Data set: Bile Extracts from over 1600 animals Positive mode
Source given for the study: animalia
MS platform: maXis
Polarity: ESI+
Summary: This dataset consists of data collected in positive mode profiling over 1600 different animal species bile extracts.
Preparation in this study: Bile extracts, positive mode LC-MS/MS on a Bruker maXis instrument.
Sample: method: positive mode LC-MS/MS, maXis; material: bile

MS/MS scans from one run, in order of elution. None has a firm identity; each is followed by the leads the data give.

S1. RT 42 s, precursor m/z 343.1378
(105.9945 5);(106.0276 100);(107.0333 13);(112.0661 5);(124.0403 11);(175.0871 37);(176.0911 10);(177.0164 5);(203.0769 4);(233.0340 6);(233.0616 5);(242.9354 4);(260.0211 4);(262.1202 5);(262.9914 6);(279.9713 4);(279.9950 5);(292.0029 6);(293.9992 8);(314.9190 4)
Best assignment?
[M+H]+ of C17H18N4O4; best candidate, uncertain: 2,5-bis(pyridine-3-carbonylamino)pentanoic acid, O=C(NCCCC(NC(=O)c1cccnc1)C(=O)O)c1cccnc1. A better scan would help confirm this.
Peak formulas, by exact mass: 203.0769 C6H11N4O4+; 177.0164 C9H5O4+; 175.0871 C10H11N2O+; 124.0403 C6H6NO2+; 106.0276 C6H4NO+
Possible structures for C17H18N4O4 [M+H]+ (probability): 2,5-bis(pyridine-3-carbonylamino)pentanoic acid, O=C(NCCCC(NC(=O)c1cccnc1)C(=O)O)c1cccnc1 0.64; not listed 0.36

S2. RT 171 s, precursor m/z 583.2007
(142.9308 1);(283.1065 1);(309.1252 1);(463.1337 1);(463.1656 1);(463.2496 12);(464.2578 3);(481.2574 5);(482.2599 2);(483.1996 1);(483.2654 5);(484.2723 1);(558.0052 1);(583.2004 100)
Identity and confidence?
Tentative composition C26H40NaO9S2+. This ion alone may not settle the call.

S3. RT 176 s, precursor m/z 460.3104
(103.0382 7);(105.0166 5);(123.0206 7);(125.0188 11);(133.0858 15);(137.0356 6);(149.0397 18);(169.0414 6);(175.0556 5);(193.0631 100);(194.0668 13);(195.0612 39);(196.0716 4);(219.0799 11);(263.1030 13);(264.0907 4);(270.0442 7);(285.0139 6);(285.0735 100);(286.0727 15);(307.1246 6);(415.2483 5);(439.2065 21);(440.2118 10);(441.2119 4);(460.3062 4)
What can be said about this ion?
Low-mass fragments fit 105.0166 C3H5O4+, 103.0382 C4H7O3+.

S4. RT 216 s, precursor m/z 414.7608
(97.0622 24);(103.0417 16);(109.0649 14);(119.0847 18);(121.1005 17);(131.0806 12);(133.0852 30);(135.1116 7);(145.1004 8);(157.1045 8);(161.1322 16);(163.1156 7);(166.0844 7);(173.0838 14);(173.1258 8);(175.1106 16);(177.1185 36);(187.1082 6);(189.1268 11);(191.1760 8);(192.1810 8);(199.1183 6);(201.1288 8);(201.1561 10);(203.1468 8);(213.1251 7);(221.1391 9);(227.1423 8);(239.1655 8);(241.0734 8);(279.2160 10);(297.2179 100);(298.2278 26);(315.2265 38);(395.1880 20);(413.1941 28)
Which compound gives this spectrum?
Low-mass fragments fit 161.1322 C12H17+.

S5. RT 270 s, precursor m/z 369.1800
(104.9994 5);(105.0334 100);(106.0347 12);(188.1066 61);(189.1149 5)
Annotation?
Likely formula C21H24N2O4 ([M+H]+, ion C21H25N2O4+).
Peak formulas, by exact mass: 188.1066 C12H14NO+; 105.0334 C7H5O+

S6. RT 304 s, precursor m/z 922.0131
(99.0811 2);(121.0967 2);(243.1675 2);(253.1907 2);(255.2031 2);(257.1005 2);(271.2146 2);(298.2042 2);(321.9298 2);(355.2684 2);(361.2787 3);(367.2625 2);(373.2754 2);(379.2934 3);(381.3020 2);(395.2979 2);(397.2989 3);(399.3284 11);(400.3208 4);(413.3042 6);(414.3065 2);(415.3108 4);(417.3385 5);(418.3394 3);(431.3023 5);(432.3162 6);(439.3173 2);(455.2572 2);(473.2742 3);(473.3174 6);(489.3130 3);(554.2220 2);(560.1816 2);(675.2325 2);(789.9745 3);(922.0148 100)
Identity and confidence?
Mass differences fit C5H8O4 to 789.9745. Low-mass fragments fit 99.0811 C6H11O+.

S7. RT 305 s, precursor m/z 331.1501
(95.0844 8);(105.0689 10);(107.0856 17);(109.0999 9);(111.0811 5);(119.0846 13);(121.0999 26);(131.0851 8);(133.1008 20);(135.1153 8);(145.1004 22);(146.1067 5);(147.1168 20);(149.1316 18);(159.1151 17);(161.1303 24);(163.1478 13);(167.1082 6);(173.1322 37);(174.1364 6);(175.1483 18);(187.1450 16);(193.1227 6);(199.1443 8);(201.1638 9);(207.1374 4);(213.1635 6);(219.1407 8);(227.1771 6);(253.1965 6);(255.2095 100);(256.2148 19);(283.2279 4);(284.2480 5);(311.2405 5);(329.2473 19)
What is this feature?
Low-mass fragments fit 173.1322 C13H17+, 163.1478 C12H19+, 147.1168 C11H15+, 133.1008 C10H13+, 131.0851 C10H11+, 111.0811 C7H11O+, 107.0856 C8H11+.

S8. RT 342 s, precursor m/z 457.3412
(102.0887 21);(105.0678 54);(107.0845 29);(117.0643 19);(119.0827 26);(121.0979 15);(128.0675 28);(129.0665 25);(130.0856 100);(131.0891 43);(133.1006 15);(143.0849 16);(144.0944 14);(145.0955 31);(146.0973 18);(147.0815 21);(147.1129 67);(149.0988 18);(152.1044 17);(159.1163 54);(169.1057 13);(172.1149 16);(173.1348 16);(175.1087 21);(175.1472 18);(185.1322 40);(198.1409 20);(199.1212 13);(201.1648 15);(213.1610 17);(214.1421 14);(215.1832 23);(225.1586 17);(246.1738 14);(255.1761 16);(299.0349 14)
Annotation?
Tentative composition C28H45N2O3+.
Peak formulas, by exact mass: 225.1586 C12H21N2O2+; 214.1421 C11H20NO3+; 213.1610 C16H21+; 199.1212 C13H15N2+; 185.1322 C14H17+; 175.1472 C13H19+; 159.1163 C12H15+; 147.1129 C6H15N2O2+; 146.0973 C10H12N+; 145.0955 C6H13N2O2+; 143.0849 C11H11+; 133.1006 C10H13+; 130.0856 C6H12NO2+; 129.0665 C5H9N2O2+; 121.0979 C4H13N2O2+; 117.0643 C4H9N2O2+; 107.0845 C8H11+; 105.0678 C8H9+

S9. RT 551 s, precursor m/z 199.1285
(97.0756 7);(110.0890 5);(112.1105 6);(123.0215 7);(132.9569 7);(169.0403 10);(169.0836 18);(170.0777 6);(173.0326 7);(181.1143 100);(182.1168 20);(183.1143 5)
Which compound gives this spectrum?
Unassigned.

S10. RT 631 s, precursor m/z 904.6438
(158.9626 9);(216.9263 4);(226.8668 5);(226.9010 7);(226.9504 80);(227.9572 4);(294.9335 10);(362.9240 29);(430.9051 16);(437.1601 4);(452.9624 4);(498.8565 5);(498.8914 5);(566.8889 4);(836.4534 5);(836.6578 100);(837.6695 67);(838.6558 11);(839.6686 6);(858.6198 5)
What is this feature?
Tentative composition C50H92NNaO9P+. This ion alone may not settle the call.
